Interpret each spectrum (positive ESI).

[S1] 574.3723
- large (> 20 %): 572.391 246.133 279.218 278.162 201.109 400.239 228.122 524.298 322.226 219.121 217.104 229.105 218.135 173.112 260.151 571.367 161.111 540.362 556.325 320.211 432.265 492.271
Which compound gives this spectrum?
Best ion formula, uncertain: C31H53NNaO7+. This scan alone may not settle the call. Elutes at 351 s.

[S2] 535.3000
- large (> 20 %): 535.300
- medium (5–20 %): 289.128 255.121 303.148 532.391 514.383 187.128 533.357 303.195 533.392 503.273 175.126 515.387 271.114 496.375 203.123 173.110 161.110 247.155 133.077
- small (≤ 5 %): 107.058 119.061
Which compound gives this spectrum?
Neutral losses: CH4O to 503.273. Elutes at 359 s.

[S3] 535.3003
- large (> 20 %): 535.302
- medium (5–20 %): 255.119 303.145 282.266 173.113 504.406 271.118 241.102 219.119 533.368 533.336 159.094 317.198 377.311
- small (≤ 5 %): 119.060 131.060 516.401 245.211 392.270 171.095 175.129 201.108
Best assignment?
By mass alone: 119.060 C7H7N2+. Elutes at 388 s.

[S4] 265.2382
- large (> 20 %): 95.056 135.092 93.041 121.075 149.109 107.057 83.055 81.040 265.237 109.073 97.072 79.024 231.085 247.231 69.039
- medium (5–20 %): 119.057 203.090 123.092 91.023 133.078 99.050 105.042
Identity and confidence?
By mass alone: 135.092 C8H11N2+, 123.092 C7H11N2+. Elutes at 379 s.

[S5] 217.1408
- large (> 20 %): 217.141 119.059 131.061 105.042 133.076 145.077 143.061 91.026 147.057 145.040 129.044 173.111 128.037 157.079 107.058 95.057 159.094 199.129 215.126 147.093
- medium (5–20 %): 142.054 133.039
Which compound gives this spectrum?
Neutral losses: H2O to 199.129. Elutes at 343 s.

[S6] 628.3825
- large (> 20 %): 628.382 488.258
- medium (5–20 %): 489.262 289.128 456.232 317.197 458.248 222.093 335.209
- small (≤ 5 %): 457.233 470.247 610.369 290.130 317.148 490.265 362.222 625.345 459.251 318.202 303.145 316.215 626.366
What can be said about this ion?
Best ion formula, uncertain: C34H55NNaO8+. Another ion of the same compound would help confirm this. Elutes at 359 s.

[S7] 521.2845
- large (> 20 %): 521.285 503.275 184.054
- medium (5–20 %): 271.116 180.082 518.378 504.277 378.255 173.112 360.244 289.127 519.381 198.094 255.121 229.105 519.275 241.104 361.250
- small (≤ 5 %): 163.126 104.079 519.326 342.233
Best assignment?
Unassigned. Elutes at 341 s.

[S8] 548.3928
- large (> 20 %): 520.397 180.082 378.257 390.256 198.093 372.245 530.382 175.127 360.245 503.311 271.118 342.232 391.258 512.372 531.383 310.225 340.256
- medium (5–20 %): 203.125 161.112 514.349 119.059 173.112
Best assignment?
Neutral losses: H2O to 530.382, CO to 520.397, 2 H2O to 512.372. Elutes at 361 s.

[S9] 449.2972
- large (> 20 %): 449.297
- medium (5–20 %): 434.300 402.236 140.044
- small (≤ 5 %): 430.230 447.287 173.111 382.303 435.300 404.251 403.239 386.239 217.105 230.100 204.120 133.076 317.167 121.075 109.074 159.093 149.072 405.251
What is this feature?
By mass alone: 121.075 C7H9N2+. Elutes at 346 s.

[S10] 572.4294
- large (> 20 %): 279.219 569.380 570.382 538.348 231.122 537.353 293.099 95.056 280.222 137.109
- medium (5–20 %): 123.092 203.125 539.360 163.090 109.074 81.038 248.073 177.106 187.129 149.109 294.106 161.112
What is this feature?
By mass alone: 123.092 C7H11N2+. Elutes at 382 s.

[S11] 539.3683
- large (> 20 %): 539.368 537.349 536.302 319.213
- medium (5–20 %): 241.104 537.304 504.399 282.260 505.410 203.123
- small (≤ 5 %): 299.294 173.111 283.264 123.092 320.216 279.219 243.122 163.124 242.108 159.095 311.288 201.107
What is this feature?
By mass alone: 123.092 C7H11N2+. Elutes at 390 s.

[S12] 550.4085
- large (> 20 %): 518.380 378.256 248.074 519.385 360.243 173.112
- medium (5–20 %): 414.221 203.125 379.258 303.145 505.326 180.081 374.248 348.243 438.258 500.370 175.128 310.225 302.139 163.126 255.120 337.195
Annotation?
Neutral losses: CH4O to 518.380. Elutes at 344 s.

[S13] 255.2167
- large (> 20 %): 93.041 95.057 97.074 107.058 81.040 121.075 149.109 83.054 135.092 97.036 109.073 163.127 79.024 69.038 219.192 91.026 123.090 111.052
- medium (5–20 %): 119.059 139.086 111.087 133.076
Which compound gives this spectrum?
Not annotated. Elutes at 354 s.

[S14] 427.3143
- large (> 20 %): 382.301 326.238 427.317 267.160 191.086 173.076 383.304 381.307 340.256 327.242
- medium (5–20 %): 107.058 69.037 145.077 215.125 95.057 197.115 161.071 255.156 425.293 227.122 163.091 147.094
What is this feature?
Neutral losses: CH2O2 to 381.307. Elutes at 377 s.

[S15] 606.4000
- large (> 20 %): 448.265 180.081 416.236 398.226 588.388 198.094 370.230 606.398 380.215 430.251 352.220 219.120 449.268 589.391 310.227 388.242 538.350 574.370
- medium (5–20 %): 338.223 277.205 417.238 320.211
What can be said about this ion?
Neutral losses: H2O to 588.388. Elutes at 350 s.

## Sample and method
Organism listed for the study: Several mushrooms species
Instrument: impact HD
This injection: extract: methanol; setting: wild collected, mushroom festival, rural; material: mushroom fruiting body tissue
Study: Mount Pisgah Mushrooms 2019 Samples
Tags: Mushrooms, Mount Pisgah
Accession: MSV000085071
